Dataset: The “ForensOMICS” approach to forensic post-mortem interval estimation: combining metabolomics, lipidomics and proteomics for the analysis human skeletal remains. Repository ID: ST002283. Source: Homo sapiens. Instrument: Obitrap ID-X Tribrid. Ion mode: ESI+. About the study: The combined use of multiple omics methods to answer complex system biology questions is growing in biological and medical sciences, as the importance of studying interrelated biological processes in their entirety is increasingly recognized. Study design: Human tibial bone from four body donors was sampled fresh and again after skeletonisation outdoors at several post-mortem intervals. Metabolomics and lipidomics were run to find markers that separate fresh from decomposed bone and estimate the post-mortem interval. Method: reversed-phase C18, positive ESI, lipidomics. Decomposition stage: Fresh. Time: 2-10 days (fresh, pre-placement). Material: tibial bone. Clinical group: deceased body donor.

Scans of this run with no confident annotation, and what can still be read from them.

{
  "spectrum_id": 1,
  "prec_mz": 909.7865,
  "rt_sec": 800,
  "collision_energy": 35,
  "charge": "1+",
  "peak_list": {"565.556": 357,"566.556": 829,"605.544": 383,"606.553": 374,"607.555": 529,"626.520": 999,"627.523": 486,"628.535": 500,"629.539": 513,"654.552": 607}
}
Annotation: Ion formula C57H106NaO6+; adduct and structure open. A better scan would help confirm this.

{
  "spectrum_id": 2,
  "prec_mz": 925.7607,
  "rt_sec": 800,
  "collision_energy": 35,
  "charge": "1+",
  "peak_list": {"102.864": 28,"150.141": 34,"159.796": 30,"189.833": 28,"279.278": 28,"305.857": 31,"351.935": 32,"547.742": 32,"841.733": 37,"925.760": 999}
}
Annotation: Ion formula C57H106KO6+; adduct and structure open. This ion alone may not settle the call.

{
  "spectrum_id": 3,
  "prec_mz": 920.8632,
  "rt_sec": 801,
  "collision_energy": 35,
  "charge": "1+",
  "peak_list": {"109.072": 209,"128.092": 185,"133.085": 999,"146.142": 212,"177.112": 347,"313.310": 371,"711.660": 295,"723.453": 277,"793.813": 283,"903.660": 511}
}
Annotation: Ion formula probably C58H114NO6+.
Annotated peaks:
m/z 313.310 C20H41O2+
m/z 793.813 C56H105O+

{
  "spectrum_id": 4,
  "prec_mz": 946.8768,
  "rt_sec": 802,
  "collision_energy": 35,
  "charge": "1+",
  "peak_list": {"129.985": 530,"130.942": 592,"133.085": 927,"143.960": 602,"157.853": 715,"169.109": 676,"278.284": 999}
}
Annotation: Ion formula probably C60H116NO6+. Estimated probability 0.72.
Annotated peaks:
m/z 278.284 C19H36N+

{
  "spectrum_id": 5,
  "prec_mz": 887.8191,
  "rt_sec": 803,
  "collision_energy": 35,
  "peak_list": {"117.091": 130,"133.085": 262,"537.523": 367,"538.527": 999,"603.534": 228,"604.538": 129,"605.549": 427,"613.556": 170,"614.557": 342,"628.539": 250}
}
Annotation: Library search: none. No formula scored well. Small ions: 117.091 C6H13O2+.

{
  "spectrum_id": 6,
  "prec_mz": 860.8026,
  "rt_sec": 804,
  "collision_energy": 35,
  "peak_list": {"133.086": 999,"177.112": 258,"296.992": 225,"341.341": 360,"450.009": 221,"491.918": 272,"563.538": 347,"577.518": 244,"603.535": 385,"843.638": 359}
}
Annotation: C55H106NO5+; most likely C55H102O5 as [M+NH4]+. No structure assigned. Likely class: Glycerolipids. A better scan would help confirm this. Estimated probability 0.89.
Annotated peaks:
m/z 341.341 C22H45O2+
m/z 563.538 C37H71O3+
m/z 577.518 C37H69O4+

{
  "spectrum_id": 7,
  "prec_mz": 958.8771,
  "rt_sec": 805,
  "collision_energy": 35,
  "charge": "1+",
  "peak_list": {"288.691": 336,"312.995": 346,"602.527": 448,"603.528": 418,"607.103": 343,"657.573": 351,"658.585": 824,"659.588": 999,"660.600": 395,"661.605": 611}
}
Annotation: Ion formula C61H116NO6+; adduct and structure open.

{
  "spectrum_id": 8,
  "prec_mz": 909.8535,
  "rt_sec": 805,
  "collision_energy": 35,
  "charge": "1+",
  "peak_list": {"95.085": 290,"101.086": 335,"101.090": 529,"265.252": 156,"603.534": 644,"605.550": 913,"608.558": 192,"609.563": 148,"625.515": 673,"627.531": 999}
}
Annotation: Ion formula probably C56H113N2O6+. This ion alone may not settle the call. The spectrum may be mixed.

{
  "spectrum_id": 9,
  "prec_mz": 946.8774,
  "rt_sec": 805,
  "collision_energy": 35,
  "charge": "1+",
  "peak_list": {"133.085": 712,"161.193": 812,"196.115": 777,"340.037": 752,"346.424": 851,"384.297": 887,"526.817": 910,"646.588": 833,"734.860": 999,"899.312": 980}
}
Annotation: Ion formula probably C60H116NO6+. Much of the strong signal is not assigned to this ion.

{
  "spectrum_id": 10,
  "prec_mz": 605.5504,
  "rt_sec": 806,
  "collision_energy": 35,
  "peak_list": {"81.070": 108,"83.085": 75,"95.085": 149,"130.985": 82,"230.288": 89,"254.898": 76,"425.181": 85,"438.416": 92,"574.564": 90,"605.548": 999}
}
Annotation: Ion formula probably C39H73O4+. A better scan would help confirm this.

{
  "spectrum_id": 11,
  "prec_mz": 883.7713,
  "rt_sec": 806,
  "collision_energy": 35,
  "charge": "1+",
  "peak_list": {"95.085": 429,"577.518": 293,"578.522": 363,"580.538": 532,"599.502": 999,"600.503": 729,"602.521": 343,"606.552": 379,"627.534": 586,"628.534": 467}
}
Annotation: Ion formula probably C55H104NaO6+.

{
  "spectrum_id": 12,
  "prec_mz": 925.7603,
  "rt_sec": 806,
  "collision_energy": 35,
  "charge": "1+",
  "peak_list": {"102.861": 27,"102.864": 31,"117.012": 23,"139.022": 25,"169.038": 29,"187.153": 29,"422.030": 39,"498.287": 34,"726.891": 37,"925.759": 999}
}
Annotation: Ion formula C57H106KO6+; adduct and structure open. This ion alone may not settle the call.

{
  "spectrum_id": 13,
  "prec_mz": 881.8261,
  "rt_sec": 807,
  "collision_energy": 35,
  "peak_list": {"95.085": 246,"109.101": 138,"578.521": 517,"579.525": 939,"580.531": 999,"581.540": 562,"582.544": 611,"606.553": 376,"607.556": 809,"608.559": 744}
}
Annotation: Ion formula C54H109N2O6+; adduct and structure open. This ion alone may not settle the call.

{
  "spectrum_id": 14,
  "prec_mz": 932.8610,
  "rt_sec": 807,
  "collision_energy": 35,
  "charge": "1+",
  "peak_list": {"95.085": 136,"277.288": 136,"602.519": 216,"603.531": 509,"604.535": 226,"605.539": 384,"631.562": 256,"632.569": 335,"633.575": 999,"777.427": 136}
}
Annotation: Ion formula C59H114NO6+; adduct and structure open.

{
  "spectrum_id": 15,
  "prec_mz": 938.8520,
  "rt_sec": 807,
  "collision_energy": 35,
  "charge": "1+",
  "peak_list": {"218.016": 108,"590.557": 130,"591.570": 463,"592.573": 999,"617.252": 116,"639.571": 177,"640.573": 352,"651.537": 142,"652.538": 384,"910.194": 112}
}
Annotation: Ion formula probably C61H112NO5+.

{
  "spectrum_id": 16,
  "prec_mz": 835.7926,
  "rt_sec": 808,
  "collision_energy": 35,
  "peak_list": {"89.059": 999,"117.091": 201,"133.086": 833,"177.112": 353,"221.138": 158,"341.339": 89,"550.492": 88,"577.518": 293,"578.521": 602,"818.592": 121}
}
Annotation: Ion formula probably C53H104NO5+. The spectrum may be mixed.

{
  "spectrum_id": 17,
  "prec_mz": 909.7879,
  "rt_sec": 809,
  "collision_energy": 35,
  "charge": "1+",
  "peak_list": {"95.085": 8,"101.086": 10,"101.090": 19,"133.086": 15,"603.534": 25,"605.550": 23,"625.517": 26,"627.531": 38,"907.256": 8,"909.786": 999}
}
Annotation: C57H106NaO6+; most likely C57H106O6 as [M+Na]+. No structure assigned. Likely class: Glycerolipids. Estimated probability 0.89.
Annotated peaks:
m/z 95.085 C7H11+
m/z 603.534 C39H71O4+
m/z 605.550 C39H73O4+
m/z 625.517 C39H70NaO4+
m/z 909.786 C57H106NaO6+ precursor

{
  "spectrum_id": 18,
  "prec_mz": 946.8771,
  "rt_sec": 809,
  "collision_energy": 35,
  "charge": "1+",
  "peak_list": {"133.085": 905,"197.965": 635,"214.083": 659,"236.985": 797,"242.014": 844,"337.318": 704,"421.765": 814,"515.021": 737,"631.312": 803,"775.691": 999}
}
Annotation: Ion formula probably C60H116NO6+. A better scan would help confirm this. Much of the strong signal is not assigned to this ion.

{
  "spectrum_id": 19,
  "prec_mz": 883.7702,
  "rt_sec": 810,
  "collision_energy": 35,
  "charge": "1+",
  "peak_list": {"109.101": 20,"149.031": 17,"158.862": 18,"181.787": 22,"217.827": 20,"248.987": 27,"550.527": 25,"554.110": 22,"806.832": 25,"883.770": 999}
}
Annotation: Ion formula C55H104NaO6+; adduct and structure open. This ion alone may not settle the call.

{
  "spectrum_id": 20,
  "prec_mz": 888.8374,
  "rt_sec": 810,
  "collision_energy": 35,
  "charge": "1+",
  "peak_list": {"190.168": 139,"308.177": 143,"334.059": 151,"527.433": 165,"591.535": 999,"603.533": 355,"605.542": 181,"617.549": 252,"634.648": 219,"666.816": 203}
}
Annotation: Ion formula probably C57H110NO5+. Likely class: Glycerolipids. Estimated probability 0.86.
Annotated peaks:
m/z 591.535 C38H71O4+
m/z 603.533 C39H71O4+
m/z 617.549 C40H73O4+
m/z 634.648 C42H84NO2+

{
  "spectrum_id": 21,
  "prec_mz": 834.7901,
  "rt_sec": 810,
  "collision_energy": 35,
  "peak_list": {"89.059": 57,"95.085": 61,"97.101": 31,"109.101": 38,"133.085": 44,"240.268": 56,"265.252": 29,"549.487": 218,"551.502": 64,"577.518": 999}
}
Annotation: Ion formula probably C53H104NO5+.
Annotated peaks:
m/z 95.085 C7H11+
m/z 240.268 C16H34N+
m/z 549.487 C35H65O4+
m/z 551.502 C35H67O4+
m/z 577.518 C37H69O4+

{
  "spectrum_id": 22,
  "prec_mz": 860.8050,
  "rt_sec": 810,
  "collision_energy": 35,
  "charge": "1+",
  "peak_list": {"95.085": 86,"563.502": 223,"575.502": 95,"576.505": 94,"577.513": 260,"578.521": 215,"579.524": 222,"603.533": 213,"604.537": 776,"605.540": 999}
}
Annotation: Ion formula C55H106NO5+; adduct and structure open.

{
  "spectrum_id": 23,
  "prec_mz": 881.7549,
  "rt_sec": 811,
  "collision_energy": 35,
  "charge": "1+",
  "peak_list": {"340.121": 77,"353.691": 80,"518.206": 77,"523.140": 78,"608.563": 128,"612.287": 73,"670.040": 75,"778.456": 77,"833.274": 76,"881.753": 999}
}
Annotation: Ion formula C55H102NaO6+; adduct and structure open. A better scan would help confirm this. The spectrum may be mixed.

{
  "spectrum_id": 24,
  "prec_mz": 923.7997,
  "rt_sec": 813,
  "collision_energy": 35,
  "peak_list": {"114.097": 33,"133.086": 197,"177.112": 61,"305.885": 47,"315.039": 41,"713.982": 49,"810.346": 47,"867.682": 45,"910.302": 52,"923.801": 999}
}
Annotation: Ion formula C58H108NaO6+; adduct and structure open. This ion alone may not settle the call. The spectrum may be mixed.

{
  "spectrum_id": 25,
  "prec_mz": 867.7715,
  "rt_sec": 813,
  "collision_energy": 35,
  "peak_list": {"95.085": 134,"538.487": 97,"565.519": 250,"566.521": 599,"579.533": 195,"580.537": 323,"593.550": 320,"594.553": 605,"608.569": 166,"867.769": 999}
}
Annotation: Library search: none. No formula scored well. Small ions: 95.085 C7H11+.

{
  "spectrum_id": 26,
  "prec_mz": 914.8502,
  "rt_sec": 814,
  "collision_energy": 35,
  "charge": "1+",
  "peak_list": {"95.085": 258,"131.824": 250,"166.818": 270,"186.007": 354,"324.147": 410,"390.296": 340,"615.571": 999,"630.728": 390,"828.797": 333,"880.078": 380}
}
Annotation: Ion formula C59H112NO5+; adduct and structure open. A better scan would help confirm this. Much of the strong signal is not assigned to this ion.

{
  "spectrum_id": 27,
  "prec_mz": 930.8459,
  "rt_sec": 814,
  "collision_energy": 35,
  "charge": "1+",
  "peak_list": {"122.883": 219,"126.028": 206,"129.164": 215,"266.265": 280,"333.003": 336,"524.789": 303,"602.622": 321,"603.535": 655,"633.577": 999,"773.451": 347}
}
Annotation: Ion formula C59H112NO6+; adduct and structure open.

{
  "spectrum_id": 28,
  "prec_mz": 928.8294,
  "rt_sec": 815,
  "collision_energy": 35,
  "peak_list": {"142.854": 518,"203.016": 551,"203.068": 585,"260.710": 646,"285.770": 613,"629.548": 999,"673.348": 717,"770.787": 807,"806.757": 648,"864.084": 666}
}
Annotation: Ion formula probably C59H110NO6+. Much of the strong signal is not assigned to this ion.

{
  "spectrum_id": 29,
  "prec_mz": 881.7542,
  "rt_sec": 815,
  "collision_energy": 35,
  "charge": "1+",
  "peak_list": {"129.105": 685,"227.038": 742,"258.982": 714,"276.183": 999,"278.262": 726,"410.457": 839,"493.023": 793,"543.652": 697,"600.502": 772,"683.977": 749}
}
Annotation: Ion formula C55H102NaO6+; adduct and structure open. A better scan would help confirm this. Much of the strong signal is not assigned to this ion.

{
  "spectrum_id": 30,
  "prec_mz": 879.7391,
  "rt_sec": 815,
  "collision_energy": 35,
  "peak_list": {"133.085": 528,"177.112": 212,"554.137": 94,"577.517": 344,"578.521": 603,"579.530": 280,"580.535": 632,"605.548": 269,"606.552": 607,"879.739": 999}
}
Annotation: Ion formula C55H100NaO6+; adduct and structure open. Likely class: Glycerolipids. This ion alone may not settle the call. Estimated probability 0.94.
Annotated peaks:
m/z 579.530 C35H72NaO4+
m/z 879.739 C55H100NaO6+ precursor

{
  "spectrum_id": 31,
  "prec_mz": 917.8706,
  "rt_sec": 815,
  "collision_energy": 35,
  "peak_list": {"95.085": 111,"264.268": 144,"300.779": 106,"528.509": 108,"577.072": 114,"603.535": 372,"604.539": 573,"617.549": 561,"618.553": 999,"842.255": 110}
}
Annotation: Ion formula probably C59H114NO5+. What was isolated is the M+1 isotope of that ion. Estimated probability 0.81.

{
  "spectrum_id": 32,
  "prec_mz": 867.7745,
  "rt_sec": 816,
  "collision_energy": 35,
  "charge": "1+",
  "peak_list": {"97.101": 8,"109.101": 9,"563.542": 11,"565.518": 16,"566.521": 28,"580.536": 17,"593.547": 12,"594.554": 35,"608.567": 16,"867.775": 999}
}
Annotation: Ion formula C55H104NaO5+; adduct and structure open. This ion alone may not settle the call.

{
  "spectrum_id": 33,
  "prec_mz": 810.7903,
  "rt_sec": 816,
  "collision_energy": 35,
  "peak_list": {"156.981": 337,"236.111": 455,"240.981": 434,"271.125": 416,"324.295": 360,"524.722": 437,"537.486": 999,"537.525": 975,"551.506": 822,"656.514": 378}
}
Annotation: Ion formula probably C51H104NO5+. Much of the strong signal is not assigned to this ion. The spectrum may be mixed.

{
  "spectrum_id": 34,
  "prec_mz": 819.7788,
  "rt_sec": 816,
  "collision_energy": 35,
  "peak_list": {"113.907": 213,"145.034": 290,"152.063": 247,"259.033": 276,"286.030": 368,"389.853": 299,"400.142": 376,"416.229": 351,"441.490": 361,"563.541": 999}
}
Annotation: Ion formula probably C53H103O5+. Much of the strong signal is not assigned to this ion. The spectrum may be mixed.
